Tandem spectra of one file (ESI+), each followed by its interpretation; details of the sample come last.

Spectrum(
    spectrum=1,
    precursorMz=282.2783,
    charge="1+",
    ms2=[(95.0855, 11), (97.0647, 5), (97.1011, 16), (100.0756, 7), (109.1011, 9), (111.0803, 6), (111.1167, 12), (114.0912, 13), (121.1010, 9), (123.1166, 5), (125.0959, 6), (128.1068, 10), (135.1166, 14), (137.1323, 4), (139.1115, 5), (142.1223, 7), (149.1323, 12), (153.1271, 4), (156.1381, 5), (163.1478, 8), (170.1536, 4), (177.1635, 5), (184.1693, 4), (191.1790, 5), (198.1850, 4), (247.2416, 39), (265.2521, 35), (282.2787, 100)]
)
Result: Tentatively the lipid FA 18:1 amide (C18H35NO, [M+H]+). Elutes at 1690 s.
Peaks: 282.2787: C18H36NO+ (precursor); 265.2521: C18H33O+; 247.2416: C18H31+; 198.1850: C12H24NO+; 184.1693: C11H22NO+; 170.1536: C10H20NO+; 156.1381: C9H18NO+; 153.1271: C10H17O+; 149.1323: C11H17+; 142.1223: C8H16NO+; 139.1115: C9H15O+; 137.1323: C10H17+; 135.1166: C10H15+; 128.1068: C7H14NO+; 125.0959: C8H13O+; 123.1166: C9H15+; 121.1010: C9H13+; 114.0912: C6H12NO+; 111.1167: C8H15+; 111.0803: C7H11O+; 109.1011: C8H13+; 100.0756: C5H10NO+; 97.1011: C7H13+; 97.0647: C6H9O+; 95.0855: C7H11+

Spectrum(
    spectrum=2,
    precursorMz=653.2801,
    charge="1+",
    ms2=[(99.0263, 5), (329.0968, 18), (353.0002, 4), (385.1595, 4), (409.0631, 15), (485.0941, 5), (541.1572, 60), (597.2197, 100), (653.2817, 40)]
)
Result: Mass differences fit C4H8 to 597.2197. Ranked ion formulas (unconfirmed): C36H42N2NaO8+ (95% of fragment height). Elutes at 1633 s.

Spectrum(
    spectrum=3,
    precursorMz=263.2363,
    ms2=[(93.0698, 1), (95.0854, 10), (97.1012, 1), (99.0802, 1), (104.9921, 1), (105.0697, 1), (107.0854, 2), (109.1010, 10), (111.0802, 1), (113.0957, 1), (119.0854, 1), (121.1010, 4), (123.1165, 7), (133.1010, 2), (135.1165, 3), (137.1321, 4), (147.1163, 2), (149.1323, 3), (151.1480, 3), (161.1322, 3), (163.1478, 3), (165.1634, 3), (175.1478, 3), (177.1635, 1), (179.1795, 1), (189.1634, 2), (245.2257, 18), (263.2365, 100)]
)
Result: The ion is C18H31O+. Class: Fatty Acyls. Elutes at 1662 s.
Peaks: 263.2365: C18H31O+ (precursor); 245.2257: C18H29+; 189.1634: C14H21+; 179.1795: C13H23+; 177.1635: C13H21+; 175.1478: C13H19+; 165.1634: C12H21+; 163.1478: C12H19+; 161.1322: C12H17+; 151.1480: C11H19+; 149.1323: C11H17+; 147.1163: C11H15+; 137.1321: C10H17+; 135.1165: C10H15+; 133.1010: C10H13+; 123.1165: C9H15+; 121.1010: C9H13+; 119.0854: C9H11+; 113.0957: C7H13O+; 111.0802: C7H11O+; 109.1010: C8H13+; 107.0854: C8H11+; 105.0697: C8H9+; 99.0802: C6H11O+; 97.1012: C7H13+; 95.0854: C7H11+; 93.0698: C7H9+

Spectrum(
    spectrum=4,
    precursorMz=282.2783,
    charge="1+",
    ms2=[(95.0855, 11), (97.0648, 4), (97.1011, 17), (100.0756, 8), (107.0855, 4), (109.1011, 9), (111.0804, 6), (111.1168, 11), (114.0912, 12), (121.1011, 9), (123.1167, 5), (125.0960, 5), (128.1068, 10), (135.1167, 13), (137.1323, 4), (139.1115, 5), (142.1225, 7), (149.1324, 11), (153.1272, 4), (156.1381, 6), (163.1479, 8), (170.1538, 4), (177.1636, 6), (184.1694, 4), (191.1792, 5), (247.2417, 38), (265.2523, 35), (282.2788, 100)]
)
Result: Tentatively the lipid FA 18:1 amide (C18H35NO, [M+H]+). Elutes at 1626 s.
Peaks: 282.2788: C18H36NO+ (precursor); 265.2523: C18H33O+; 247.2417: C18H31+; 184.1694: C11H22NO+; 170.1538: C10H20NO+; 156.1381: C9H18NO+; 153.1272: C10H17O+; 149.1324: C11H17+; 142.1225: C8H16NO+; 139.1115: C9H15O+; 137.1323: C10H17+; 135.1167: C10H15+; 128.1068: C7H14NO+; 125.0960: C8H13O+; 123.1167: C9H15+; 121.1011: C9H13+; 114.0912: C6H12NO+; 111.1168: C8H15+; 111.0804: C7H11O+; 109.1011: C8H13+; 107.0855: C8H11+; 100.0756: C5H10NO+; 97.1011: C7H13+; 97.0648: C6H9O+; 95.0855: C7H11+

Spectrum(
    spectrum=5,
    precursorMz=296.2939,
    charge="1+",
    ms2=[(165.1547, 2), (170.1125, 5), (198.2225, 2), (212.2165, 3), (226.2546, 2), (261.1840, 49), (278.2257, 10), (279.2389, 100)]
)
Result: The ion is C19H38NO+. This scan alone may not settle the call. Much of the strong signal is not assigned to this ion. Elutes at 1660 s.

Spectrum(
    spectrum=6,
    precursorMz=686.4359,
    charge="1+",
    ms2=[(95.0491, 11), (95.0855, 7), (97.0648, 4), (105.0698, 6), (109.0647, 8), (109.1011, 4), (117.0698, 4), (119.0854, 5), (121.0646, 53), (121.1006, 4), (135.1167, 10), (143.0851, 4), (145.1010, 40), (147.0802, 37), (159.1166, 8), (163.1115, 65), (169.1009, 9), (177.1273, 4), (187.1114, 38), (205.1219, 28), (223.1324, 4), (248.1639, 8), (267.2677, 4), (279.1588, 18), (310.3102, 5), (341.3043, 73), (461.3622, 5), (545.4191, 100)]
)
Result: Mass differences fit C2H8NO4P to 545.4191. Ranked ion formulas (unconfirmed): C36H65NO9P+ (100% of fragment height). If C36H65NO9P+: fragments: 545.4191 C34H57O5+, 461.3622 C29H49O4+, 341.3043 C21H41O3+, 310.3102 C20H40NO+, 279.1588 C16H23O4+, 248.1639 C15H22NO2+, 205.1219 C13H17O2+, 187.1114 C13H15O+, 169.1009 C13H13+, 163.1115 C11H15O+, 159.1166 C12H15+, 147.0802 C10H11O+, 145.1010 C11H13+, 143.0851 C11H11+, 135.1167 C10H15+, 121.1006 C9H13+, 121.0646 C8H9O+, 119.0854 C9H11+, 109.1011 C8H13+, 109.0647 C7H9O+, 105.0698 C8H9+, 95.0855 C7H11+, 95.0491 C6H7O+. Elutes at 1724 s.

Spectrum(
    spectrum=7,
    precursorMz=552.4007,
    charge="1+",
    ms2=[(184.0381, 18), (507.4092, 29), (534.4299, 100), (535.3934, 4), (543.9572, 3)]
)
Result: Tentative composition C28H59NO7P+. This scan alone may not settle the call. Much of the strong signal is not assigned to this ion. Elutes at 1680 s.

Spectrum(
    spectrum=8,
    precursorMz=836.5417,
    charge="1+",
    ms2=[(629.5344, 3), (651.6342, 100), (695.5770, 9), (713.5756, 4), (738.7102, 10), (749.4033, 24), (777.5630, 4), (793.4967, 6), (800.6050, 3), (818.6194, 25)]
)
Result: The ion is C46H79NO10P+. This scan alone may not settle the call. Much of the strong signal is not assigned to this ion. Elutes at 1585 s.

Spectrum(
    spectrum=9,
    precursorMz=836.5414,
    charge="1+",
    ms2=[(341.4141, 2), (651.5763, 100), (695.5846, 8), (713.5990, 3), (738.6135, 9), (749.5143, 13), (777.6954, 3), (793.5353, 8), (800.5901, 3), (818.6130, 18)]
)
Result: The ion is C46H79NO10P+. This scan alone may not settle the call. Elutes at 1653 s.

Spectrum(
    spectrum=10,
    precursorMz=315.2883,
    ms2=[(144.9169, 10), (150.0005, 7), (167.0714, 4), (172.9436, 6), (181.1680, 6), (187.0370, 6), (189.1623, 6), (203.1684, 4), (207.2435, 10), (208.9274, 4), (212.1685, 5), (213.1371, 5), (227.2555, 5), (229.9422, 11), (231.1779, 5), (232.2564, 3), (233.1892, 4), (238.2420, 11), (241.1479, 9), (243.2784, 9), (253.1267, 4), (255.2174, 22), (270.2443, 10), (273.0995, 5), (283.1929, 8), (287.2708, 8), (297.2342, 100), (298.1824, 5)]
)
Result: Tentative composition C19H39O3+. This scan alone may not settle the call. Much of the strong signal is not assigned to this ion. Elutes at 1688 s.

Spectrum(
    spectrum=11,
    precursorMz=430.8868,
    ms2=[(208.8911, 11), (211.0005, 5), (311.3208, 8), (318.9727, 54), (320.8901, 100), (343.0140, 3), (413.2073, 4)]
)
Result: Likely inorganic or metal-containing ion. This scan alone may not settle the call. Elutes at 1706 s.

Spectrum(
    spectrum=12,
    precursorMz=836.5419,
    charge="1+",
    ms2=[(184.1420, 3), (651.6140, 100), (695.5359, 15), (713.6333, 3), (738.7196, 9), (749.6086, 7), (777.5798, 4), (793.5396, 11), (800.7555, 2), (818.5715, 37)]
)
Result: The ion is C46H79NO10P+. This scan alone may not settle the call. Much of the strong signal is not assigned to this ion. Elutes at 1720 s.

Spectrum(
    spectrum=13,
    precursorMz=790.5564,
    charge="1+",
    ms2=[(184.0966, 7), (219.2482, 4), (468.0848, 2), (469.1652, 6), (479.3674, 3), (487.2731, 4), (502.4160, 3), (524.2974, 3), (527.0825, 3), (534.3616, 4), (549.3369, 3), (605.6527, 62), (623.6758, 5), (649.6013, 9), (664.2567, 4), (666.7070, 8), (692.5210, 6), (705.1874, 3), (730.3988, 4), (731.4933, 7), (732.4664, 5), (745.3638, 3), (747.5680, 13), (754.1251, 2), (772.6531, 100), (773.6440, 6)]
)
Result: Tentative composition C42H81NO10P+. This scan alone may not settle the call. Much of the strong signal is not assigned to this ion. Elutes at 1638 s.

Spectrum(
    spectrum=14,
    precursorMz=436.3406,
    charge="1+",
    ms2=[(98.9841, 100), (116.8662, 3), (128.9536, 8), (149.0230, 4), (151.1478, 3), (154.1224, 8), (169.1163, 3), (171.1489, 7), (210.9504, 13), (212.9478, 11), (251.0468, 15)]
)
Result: Tentative composition C26H46NO4+. This scan alone may not settle the call. Much of the strong signal is not assigned to this ion. Elutes at 1714 s.

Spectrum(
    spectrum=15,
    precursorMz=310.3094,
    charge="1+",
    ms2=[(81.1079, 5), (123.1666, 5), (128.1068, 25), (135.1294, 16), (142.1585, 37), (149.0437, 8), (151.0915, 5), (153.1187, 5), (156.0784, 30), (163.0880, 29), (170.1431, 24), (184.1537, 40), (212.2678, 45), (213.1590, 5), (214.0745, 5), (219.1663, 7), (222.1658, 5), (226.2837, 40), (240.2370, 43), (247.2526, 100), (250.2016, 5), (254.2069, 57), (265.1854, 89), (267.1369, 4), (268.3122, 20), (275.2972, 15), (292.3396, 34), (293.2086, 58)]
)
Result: Tentative composition C20H40NO+. Elutes at 1611 s.

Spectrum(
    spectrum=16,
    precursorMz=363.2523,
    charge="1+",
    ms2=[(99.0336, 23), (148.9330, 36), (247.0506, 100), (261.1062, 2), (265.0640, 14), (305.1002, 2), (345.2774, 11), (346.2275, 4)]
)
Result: The ion is C22H35O4+. This scan alone may not settle the call. Much of the strong signal is not assigned to this ion. Elutes at 1620 s.

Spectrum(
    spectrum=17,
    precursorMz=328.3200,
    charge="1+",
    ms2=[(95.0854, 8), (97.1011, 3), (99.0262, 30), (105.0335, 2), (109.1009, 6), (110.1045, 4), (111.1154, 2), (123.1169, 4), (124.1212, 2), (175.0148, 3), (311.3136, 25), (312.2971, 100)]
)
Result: Tentative composition C20H42NO2+. Much of the strong signal is not assigned to this ion. Elutes at 1650 s.

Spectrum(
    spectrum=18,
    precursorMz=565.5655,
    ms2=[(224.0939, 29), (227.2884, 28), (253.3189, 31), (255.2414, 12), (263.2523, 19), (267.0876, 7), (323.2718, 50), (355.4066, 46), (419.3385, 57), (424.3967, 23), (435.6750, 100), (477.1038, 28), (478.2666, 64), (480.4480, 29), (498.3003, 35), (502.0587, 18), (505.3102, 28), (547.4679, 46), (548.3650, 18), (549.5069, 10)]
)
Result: The ion is C36H73N2O2+. This scan alone may not settle the call. Elutes at 1718 s.

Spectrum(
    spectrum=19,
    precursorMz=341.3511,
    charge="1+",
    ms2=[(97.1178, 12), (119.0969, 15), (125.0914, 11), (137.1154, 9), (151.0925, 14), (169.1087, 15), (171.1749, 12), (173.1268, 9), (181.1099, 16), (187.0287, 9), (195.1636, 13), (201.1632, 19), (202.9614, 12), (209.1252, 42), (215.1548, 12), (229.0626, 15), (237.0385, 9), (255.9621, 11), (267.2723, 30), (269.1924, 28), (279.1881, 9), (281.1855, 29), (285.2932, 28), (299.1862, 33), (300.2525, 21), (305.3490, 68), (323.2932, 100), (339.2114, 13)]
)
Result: No confident match or formula. Elutes at 1599 s.

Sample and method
Species: Mus musculus
MS platform: LTQ Orbitrap Velos
Method: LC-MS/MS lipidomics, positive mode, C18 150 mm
Extract: MPLEx chloroform/methanol, lipid phase
Time: 2 days
Treatment: wild-type West Nile virus
Material: brain cortex
Strain: C57BL/6J
Title: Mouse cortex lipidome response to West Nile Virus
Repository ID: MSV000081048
